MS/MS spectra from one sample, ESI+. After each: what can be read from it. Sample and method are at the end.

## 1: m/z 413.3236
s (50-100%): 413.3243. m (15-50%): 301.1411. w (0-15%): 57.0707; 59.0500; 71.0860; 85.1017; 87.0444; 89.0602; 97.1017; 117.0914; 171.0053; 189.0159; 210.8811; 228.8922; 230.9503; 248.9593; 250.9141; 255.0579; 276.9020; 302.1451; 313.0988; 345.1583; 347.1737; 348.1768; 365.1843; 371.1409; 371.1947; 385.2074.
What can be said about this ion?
Small ions: 117.0914 C6H13O2+, 89.0602 C4H9O2+, 87.0444 C4H7O2+, 71.0860 C5H11+. No formula scored well. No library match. RT 54.6 min.

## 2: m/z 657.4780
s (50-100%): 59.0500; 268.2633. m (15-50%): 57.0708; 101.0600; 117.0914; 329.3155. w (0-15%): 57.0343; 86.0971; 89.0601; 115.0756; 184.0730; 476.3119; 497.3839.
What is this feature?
Likely PPG (11), CC(O)COC(C)COC(C)COC(C)COC(C)COC(C)COC(C)COC(C)COC(C)COC(C)COC(C)CO (C33H68O12, [M+H]+). Class: Organooxygen compounds. Estimated probability 0.89. RT 55.8 min.
Candidates for C33H68O12 [M+H]+, with the chance of each: PPG (11), CC(O)COC(C)COC(C)COC(C)COC(C)COC(C)COC(C)COC(C)COC(C)COC(C)COC(C)CO 0.89; none of these 0.11

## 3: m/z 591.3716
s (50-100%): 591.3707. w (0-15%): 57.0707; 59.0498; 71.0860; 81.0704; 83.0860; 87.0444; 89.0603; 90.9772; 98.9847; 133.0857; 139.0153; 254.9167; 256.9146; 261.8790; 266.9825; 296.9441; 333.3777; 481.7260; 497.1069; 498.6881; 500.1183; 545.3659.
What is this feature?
Small ions: 89.0603 C4H9O2+, 87.0444 C4H7O2+, 83.0860 C6H11+, 81.0704 C6H9+, 71.0860 C5H11+, 59.0498 C3H7O+. No formula scored well. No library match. RT 54.8 min.

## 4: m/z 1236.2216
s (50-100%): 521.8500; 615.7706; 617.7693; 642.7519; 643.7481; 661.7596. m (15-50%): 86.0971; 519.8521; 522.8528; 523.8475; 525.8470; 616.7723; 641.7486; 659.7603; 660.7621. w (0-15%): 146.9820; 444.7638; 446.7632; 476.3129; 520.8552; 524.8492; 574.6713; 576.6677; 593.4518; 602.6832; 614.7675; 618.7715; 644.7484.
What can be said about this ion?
Small ions: 86.0971 C5H12N+. No formula scored well. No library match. RT 55.4 min.

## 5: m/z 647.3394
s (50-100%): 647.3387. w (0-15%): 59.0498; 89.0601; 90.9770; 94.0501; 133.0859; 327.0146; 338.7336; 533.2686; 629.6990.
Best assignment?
Small ions: 133.0859 C6H13O3+, 89.0601 C4H9O2+, 59.0498 C3H7O+. No formula scored well. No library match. RT 54.8 min.

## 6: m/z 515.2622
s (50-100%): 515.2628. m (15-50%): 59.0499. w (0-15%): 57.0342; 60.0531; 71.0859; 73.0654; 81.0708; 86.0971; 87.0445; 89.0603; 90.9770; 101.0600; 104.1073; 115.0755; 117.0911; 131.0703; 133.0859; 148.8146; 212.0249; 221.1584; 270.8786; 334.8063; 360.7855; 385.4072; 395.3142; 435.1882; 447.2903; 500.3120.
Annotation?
Small ions: 133.0859 C6H13O3+, 131.0703 C6H11O3+, 117.0911 C6H13O2+, 115.0755 C6H11O2+, 104.1073 C5H14NO+, 101.0600 C5H9O2+, 89.0603 C4H9O2+, 87.0445 C4H7O2+. No formula scored well. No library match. RT 54.9 min.

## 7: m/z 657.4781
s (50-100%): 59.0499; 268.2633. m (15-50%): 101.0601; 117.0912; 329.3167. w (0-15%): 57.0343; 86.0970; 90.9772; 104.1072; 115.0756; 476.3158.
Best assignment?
Likely PPG (11), CC(O)COC(C)COC(C)COC(C)COC(C)COC(C)COC(C)COC(C)COC(C)COC(C)COC(C)CO (C33H68O12, [M+H]+). Class: Organooxygen compounds. Estimated probability 0.90. RT 55.3 min.
Candidates for C33H68O12 [M+H]+, with the chance of each: PPG (11), CC(O)COC(C)COC(C)COC(C)COC(C)COC(C)COC(C)COC(C)COC(C)COC(C)COC(C)CO 0.90; none of these 0.10

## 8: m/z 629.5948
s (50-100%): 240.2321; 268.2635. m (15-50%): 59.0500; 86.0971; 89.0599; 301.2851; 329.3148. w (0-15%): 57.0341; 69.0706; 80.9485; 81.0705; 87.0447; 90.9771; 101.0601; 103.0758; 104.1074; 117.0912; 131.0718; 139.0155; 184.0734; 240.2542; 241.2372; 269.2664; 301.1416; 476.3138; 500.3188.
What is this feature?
Small ions: 117.0912 C6H13O2+, 101.0601 C5H9O2+, 89.0599 C4H9O2+, 86.0971 C5H12N+, 81.0705 C6H9+. No formula scored well. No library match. RT 55.3 min.

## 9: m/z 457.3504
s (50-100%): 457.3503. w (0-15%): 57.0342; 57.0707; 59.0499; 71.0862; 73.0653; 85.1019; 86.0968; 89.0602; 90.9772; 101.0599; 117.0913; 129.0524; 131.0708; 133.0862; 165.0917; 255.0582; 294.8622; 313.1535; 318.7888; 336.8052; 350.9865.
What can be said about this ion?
Small ions: 133.0862 C6H13O3+, 131.0708 C6H11O3+, 117.0913 C6H13O2+, 101.0599 C5H9O2+, 89.0602 C4H9O2+, 86.0968 C5H12N+, 85.1019 C6H13+, 71.0862 C5H11+. No formula scored well. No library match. RT 54.5 min.

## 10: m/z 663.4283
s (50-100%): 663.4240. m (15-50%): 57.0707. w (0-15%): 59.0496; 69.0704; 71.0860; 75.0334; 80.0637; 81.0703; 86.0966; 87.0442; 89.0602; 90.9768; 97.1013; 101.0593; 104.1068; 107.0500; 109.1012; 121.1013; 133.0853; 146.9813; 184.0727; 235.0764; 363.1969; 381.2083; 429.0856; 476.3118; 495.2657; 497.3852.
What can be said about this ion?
Small ions: 104.1068 C5H14NO+, 97.1013 C7H13+, 89.0602 C4H9O2+, 87.0442 C4H7O2+, 86.0966 C5H12N+, 81.0703 C6H9+, 69.0704 C5H9+, 59.0496 C3H7O+. No formula scored well. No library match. RT 55.6 min.

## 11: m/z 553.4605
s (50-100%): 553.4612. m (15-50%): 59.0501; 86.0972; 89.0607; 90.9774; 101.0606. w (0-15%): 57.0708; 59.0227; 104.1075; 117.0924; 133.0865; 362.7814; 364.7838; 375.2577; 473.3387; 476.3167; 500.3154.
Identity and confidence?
Small ions: 133.0865 C6H13O3+, 104.1075 C5H14NO+, 86.0972 C5H12N+. No formula scored well. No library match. RT 54.8 min.

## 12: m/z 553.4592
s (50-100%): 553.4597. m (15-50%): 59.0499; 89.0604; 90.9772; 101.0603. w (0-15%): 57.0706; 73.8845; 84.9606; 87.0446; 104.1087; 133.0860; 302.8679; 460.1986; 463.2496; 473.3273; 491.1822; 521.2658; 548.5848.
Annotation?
Small ions: 133.0860 C6H13O3+, 101.0603 C5H9O2+, 89.0604 C4H9O2+, 87.0446 C4H7O2+. No formula scored well. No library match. RT 54.4 min.

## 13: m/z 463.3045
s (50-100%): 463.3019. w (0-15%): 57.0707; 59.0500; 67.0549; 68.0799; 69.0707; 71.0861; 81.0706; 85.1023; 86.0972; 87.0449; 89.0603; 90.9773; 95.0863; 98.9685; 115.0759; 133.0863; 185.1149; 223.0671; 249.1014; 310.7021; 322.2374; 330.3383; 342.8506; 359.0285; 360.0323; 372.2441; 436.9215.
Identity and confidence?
Small ions: 133.0863 C6H13O3+, 115.0759 C6H11O2+, 95.0863 C7H11+, 89.0603 C4H9O2+, 86.0972 C5H12N+, 81.0706 C6H9+, 71.0861 C5H11+, 67.0549 C5H7+. No formula scored well. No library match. RT 54.2 min.

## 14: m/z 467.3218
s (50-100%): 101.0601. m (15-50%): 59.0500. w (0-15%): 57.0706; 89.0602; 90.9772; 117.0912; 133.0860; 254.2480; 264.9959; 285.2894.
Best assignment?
C23H47O9+; most likely C23H46O9 as [M+H]+. No structure assigned. Estimated probability 0.83. RT 54.6 min.
Candidates for C23H46O9 [M+H]+, with the chance of each: CC(=O)OC(C)COC(C)COC(C)COC(C)COC(C)COC(C)COC(C)CO (in silico) 0.07; CC(=O)OCC(C)OCC(C)OCC(C)OCC(C)OCC(C)OCC(C)OCC(C)O (in silico) 0.03; none of these 0.90

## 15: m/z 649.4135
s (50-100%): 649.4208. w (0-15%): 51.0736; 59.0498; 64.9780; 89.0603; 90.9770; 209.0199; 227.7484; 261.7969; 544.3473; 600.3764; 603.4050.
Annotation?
Small ions: 89.0603 C4H9O2+, 59.0498 C3H7O+. No formula scored well. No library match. RT 54.7 min.

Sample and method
Source: Bathymodiolus gladius
Acquired on: Q Exactive
Preparation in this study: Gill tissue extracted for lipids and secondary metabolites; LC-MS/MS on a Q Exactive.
Material: gill tissue
Title: Bathymodiolus comp
Tags: metabolomics
Repository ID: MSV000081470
